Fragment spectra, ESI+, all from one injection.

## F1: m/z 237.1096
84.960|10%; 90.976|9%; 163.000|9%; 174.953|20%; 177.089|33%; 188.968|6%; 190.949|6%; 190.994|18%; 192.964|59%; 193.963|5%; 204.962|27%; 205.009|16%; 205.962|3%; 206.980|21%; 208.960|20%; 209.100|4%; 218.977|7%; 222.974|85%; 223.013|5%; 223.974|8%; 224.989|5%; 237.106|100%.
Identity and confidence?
Reads as inorganic or metal-containing ion. This scan alone may not settle the call. Confidence 0.78. Eluted at 537 s.

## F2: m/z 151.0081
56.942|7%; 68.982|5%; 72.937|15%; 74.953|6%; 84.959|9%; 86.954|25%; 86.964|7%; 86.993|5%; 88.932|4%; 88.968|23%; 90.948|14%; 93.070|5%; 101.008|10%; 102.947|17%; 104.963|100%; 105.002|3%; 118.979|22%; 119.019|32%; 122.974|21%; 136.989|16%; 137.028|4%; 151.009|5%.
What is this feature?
Reads as inorganic or metal-containing ion. Confidence 0.80. Eluted at 541 s.

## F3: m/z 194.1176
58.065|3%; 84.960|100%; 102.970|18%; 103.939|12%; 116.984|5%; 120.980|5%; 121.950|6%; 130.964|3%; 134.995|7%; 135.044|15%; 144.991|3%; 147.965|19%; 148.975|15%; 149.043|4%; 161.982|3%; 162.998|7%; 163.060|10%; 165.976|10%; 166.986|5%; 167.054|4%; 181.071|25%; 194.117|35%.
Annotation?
Ion formula probably C11H16NO2+. The call may need more than this one scan. Much of the strong signal is not assigned to this ion. Eluted at 541 s.

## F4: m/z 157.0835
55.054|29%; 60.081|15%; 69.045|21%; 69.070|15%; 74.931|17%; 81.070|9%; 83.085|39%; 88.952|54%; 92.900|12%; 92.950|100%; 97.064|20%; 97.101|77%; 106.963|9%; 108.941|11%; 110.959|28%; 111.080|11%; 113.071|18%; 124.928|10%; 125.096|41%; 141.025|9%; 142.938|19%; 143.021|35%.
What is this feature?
Ion formula probably C6H14NaO3+. The call may need more than this one scan. Eluted at 538 s.

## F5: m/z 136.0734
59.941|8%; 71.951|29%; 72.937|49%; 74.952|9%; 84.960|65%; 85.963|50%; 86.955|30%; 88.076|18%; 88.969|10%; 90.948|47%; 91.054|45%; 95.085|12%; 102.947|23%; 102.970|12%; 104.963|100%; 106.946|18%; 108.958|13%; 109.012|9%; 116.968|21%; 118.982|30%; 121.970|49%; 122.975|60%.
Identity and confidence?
Reads as inorganic or metal-containing ion. Confidence 0.80. Eluted at 542 s.

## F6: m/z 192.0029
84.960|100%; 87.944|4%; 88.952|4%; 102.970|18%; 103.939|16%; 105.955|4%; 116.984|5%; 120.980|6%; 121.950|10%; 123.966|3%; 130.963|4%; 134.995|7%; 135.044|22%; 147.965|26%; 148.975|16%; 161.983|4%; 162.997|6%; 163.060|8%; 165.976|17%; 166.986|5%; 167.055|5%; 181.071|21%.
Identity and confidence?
Reads as inorganic or metal-containing ion. Confidence 0.80. Eluted at 540 s.

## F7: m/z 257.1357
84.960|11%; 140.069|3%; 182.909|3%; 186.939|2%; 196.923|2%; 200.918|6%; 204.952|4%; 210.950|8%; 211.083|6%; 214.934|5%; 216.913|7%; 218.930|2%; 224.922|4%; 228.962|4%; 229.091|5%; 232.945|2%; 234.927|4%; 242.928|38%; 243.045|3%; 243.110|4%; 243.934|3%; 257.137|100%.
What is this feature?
Reads as inorganic or metal-containing ion. Confidence 0.80. Eluted at 540 s.

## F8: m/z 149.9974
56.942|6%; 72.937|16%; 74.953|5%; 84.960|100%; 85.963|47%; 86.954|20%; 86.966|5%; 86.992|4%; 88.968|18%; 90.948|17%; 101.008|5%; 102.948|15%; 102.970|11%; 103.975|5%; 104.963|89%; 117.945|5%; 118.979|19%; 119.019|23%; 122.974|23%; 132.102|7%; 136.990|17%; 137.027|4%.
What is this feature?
Reads as inorganic or metal-containing ion. Confidence 0.80. Eluted at 540 s.

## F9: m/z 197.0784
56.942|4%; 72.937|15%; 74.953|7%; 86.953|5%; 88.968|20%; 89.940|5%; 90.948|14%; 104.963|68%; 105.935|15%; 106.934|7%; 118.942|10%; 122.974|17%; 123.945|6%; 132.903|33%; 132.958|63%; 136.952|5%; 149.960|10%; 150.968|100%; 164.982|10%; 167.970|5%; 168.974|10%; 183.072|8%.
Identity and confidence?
Reads as inorganic or metal-containing ion. Confidence 0.80. Eluted at 535 s.

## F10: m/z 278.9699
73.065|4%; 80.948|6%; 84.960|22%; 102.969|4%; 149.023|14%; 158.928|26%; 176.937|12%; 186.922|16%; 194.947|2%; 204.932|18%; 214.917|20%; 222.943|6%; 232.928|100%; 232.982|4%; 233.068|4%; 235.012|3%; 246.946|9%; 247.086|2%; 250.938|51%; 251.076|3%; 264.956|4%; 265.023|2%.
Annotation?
Reads as inorganic or metal-containing ion. Confidence 0.80. Eluted at 536 s.

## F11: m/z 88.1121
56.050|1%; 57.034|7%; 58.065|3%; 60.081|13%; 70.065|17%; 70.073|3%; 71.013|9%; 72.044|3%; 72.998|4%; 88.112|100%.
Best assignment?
Main product ions: 60.081 C3H10N+, 58.065 C3H8N+. C5H14N+; most likely C5H13N as [M+H]+. No structure assigned. Eluted at 539 s.

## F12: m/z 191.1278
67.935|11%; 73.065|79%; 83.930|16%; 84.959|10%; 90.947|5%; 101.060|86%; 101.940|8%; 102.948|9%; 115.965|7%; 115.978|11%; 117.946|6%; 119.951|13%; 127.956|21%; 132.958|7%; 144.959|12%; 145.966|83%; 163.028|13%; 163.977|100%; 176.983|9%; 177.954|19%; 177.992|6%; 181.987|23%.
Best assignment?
Ion formula C9H19O4+; adduct and structure open. This scan alone may not settle the call. Much of the strong signal is not assigned to this ion. Eluted at 541 s.

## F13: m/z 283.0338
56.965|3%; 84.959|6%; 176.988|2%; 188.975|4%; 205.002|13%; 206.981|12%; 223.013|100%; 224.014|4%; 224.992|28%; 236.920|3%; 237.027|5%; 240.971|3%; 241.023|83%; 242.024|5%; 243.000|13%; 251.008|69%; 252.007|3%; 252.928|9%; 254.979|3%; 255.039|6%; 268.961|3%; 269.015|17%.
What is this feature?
Reads as metal adduct ion. Confidence 0.59. Eluted at 536 s.

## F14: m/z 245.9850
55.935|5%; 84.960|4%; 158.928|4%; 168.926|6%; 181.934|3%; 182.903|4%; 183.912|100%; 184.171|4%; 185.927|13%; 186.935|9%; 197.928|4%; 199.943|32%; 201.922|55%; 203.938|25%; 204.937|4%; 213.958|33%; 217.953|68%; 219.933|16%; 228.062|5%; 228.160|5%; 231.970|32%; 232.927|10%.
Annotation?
Reads as inorganic or metal-containing ion. Confidence 0.80. Eluted at 540 s.

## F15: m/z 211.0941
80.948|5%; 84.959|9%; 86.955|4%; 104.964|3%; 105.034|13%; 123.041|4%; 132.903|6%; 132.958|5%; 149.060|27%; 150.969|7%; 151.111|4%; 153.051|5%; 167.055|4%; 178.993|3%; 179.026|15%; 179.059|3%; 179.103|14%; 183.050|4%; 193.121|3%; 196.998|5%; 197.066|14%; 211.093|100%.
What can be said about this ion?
Ion formula C9H16NaO4+; adduct and structure open. Another ion of the same compound would help confirm this. Eluted at 538 s.

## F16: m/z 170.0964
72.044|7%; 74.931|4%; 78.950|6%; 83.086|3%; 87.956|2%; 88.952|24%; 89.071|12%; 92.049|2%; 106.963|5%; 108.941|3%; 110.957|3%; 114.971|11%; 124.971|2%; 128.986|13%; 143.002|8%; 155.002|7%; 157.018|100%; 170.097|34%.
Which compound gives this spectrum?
Ion formula probably C12H12N+. Much of the strong signal is not assigned to this ion. Eluted at 539 s.

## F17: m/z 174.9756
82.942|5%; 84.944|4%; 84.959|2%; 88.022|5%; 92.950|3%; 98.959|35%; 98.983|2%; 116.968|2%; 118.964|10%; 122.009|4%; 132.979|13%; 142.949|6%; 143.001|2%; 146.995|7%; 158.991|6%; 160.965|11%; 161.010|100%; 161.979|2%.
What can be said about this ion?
Reads as inorganic or metal-containing ion. Confidence 0.80. Eluted at 538 s.

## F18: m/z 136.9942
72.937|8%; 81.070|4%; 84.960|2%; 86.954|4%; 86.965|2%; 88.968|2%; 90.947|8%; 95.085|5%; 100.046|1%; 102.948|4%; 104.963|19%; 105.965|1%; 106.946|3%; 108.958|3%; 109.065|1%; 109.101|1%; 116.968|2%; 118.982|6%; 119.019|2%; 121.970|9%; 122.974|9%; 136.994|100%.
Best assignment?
Reads as inorganic or metal-containing ion. Confidence 0.80. Eluted at 536 s.

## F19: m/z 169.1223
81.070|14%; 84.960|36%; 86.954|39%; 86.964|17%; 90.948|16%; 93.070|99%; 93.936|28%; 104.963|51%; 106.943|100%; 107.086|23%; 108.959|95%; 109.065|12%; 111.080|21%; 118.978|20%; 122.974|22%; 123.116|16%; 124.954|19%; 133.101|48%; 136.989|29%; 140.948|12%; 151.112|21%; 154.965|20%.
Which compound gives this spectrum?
Main product ions: 133.101 C10H13+, 93.070 C7H9+. C10H17O2+; most likely C10H16O2 as [M+H]+. No structure assigned. Much of the strong signal is not assigned to this ion. Eluted at 537 s.

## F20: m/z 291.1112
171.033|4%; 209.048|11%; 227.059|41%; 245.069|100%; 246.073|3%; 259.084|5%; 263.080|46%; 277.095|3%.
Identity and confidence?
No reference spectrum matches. No confident formula. Mass differences fit C2H4 to 263.080, C2H6O to 245.069. Eluted at 540 s.

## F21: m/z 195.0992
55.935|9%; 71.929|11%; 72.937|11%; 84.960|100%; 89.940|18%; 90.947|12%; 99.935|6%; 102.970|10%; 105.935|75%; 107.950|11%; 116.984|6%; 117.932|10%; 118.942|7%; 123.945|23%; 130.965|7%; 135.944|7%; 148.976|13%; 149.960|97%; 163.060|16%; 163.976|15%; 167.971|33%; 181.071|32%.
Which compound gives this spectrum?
Reads as inorganic or metal-containing ion. Confidence 0.80. Eluted at 540 s.

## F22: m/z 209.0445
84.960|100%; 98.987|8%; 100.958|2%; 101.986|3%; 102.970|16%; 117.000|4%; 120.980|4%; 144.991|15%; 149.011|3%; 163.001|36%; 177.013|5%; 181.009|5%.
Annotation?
Probably not a sample metabolite as such: calcium adduct ion, CaC5H12N3O2Na+. Confidence 0.66. Eluted at 542 s.

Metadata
Source: Mus musculus
Acquired on: Q Exactive HF
Material: pancreatic islets
Data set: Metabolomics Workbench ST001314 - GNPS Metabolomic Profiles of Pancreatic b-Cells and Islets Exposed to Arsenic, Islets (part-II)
